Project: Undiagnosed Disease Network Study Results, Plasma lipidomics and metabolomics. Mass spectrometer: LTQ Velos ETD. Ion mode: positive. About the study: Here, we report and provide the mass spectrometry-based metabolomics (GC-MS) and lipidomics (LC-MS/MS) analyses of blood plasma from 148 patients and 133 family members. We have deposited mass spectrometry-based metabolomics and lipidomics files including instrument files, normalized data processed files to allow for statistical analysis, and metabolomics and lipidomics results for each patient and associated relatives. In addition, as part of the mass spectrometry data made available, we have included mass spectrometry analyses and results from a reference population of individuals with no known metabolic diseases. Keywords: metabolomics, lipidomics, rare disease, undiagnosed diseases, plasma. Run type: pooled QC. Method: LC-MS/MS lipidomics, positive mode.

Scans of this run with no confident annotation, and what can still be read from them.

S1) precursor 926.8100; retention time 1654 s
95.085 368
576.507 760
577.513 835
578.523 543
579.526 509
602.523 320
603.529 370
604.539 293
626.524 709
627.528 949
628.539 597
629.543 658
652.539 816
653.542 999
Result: Composition C59H106NO6+; not identified further. What was isolated is the M+2 isotope of that ion.

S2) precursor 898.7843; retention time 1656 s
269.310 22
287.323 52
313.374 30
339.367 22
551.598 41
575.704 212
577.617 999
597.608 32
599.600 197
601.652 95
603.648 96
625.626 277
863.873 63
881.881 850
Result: Tentative composition C57H104NO6+.
Annotated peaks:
- 599.600 C41H77NO+•
- 625.626 C44H81O+

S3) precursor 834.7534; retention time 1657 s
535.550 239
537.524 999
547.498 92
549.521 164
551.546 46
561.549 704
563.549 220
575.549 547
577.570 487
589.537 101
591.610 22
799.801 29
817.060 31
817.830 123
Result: Tentative composition C52H100NO6+.
